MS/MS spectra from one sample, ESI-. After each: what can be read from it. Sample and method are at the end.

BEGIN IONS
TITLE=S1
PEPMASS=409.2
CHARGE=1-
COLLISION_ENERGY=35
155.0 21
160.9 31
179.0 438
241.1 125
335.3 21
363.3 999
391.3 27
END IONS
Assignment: Ion formula C17H29O11-; adduct and structure open. A better scan would help confirm this. Eluted at 27.0 min.

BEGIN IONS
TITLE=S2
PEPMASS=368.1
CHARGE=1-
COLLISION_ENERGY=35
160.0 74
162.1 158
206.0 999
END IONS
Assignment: C16H18NO9-; most likely C16H19NO9 as [M-H]-. No structure assigned. A better scan would help confirm this. Estimated probability 0.93. Eluted at 27.0 min.

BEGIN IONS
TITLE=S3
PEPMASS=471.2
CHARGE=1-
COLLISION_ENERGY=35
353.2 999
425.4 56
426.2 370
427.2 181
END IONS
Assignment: Ion formula probably C18H31O14-. A better scan would help confirm this. Eluted at 27.6 min.

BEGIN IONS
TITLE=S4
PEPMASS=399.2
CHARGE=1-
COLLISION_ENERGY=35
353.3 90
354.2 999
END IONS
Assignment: Ion formula C15H27O12-; adduct and structure open. This ion alone may not settle the call. Eluted at 28.1 min.

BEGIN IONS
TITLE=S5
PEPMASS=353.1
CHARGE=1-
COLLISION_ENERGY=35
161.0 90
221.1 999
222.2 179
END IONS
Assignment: Ion formula probably C14H25O10-. A better scan would help confirm this. Eluted at 28.0 min.

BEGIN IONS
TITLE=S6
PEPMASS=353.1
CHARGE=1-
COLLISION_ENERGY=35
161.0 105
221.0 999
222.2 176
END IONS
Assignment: Ion formula probably C14H25O10-. A better scan would help confirm this. Estimated probability 0.90. Eluted at 27.9 min.

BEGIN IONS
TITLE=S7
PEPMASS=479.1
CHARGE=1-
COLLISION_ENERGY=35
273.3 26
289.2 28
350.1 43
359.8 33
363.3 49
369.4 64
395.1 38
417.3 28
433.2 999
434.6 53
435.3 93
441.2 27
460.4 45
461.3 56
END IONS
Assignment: Ion formula probably C19H27O14-. This ion alone may not settle the call. Eluted at 29.2 min.

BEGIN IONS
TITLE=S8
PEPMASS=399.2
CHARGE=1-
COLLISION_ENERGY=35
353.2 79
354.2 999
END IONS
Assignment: Ion formula C15H27O12-; adduct and structure open. This ion alone may not settle the call. Eluted at 28.2 min.

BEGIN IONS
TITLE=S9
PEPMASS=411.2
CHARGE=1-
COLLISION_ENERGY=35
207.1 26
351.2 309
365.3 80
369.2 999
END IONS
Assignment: Ion formula probably C16H27O12-. The call may need more than this one scan. Eluted at 27.1 min.

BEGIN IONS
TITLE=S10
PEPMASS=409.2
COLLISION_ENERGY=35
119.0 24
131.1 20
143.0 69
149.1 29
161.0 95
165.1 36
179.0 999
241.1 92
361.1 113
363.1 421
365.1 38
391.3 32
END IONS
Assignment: Ion formula C17H29O11-; adduct and structure open. A better scan would help confirm this. Eluted at 27.2 min.

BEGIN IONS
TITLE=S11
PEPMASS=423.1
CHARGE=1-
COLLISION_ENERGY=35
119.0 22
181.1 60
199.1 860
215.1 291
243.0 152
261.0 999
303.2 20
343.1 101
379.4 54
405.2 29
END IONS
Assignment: Ion formula C15H19O12S-; adduct and structure open. A better scan would help confirm this. Eluted at 27.9 min.

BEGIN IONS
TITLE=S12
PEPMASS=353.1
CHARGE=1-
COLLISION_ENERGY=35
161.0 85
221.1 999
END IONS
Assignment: Ion formula probably C14H25O10-. A better scan would help confirm this. Eluted at 27.7 min.

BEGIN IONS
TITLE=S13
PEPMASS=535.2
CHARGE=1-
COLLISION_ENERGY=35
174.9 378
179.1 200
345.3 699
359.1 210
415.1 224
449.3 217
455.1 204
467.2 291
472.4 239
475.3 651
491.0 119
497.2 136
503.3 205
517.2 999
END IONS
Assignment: Ion formula probably C22H31O15-. This ion alone may not settle the call. Eluted at 26.9 min.

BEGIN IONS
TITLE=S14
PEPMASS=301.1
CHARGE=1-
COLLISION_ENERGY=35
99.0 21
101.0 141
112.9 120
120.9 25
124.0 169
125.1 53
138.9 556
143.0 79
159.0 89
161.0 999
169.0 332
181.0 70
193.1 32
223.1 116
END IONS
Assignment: Ion formula probably C13H17O8-. This ion alone may not settle the call. Eluted at 28.3 min.

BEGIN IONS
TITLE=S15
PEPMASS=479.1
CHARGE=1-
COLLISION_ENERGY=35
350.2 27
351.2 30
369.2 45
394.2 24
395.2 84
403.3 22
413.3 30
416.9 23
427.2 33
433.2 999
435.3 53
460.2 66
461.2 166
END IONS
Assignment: Ion formula C19H27O14-; adduct and structure open. This ion alone may not settle the call. Eluted at 28.7 min.

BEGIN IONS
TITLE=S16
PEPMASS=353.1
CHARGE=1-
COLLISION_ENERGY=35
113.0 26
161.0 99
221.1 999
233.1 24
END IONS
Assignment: Ion formula probably C14H25O10-. A better scan would help confirm this. Eluted at 28.1 min.

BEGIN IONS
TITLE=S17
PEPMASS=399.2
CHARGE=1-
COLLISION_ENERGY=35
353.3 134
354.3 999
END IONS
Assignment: Ion formula probably C15H27O12-. This ion alone may not settle the call. Eluted at 28.1 min.

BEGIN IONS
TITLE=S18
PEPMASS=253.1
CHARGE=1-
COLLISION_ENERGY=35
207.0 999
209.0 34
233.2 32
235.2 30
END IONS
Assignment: Ion formula probably C9H17O8-. A better scan would help confirm this. Eluted at 26.6 min.

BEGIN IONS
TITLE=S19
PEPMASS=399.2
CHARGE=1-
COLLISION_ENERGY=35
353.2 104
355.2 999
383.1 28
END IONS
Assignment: Ion formula probably C15H27O12-. This ion alone may not settle the call. Eluted at 27.9 min.

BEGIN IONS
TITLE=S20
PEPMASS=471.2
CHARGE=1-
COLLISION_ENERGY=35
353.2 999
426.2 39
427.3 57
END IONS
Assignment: Ion formula probably C18H31O14-. A better scan would help confirm this. Eluted at 28.2 min.

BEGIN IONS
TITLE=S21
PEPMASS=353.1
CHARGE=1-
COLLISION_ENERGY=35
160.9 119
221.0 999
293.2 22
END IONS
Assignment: Ion formula probably C14H25O10-. A better scan would help confirm this. Eluted at 27.6 min.

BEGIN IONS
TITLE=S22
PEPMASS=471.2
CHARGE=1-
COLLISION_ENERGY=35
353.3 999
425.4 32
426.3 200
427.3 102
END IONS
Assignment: Ion formula probably C18H31O14-. A better scan would help confirm this. Eluted at 27.7 min.

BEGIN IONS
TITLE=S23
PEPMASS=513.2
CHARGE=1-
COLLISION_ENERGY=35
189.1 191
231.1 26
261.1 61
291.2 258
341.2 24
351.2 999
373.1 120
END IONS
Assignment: Ion formula C20H33O15-; adduct and structure open. A better scan would help confirm this. Eluted at 29.2 min.

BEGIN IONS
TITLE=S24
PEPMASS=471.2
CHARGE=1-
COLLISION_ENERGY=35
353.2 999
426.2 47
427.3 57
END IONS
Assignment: Ion formula probably C18H31O14-. A better scan would help confirm this. Eluted at 28.1 min.

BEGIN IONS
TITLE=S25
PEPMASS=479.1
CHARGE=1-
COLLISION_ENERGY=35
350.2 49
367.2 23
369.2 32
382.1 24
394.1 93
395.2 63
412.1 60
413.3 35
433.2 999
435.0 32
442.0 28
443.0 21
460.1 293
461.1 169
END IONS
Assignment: Ion formula C19H27O14-; adduct and structure open. This ion alone may not settle the call. Eluted at 28.5 min.

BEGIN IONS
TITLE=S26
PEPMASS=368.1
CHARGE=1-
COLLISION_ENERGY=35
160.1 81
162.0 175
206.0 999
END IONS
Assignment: C16H18NO9-; most likely C16H19NO9 as [M-H]-. No structure assigned. A better scan would help confirm this. Estimated probability 0.93. Eluted at 27.1 min.

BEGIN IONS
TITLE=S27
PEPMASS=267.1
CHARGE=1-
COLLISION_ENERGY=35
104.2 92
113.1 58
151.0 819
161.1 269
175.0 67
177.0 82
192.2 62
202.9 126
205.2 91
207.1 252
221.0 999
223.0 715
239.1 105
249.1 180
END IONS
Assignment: Ion formula probably C10H19O8-. A better scan would help confirm this. Eluted at 26.8 min.

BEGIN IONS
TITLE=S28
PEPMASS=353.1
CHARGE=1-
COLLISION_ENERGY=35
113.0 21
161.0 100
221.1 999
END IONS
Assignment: Ion formula probably C14H25O10-. A better scan would help confirm this. Eluted at 28.2 min.

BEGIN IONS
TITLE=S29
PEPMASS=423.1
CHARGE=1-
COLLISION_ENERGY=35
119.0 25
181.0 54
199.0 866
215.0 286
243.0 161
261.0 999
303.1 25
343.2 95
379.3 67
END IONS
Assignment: Ion formula C15H19O12S-; adduct and structure open. A better scan would help confirm this. Eluted at 27.9 min.

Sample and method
Listed for the study as a whole: Petroselinum crispum, blank sample
MS platform: LTQ-FT (Thermo Fisher Scientific)
Run details: tissue: root; organism: Petroselinum crispum; treatment: cultivation shelf grown; cultivar: Paramount
Study: LC-MS analysis of parsley
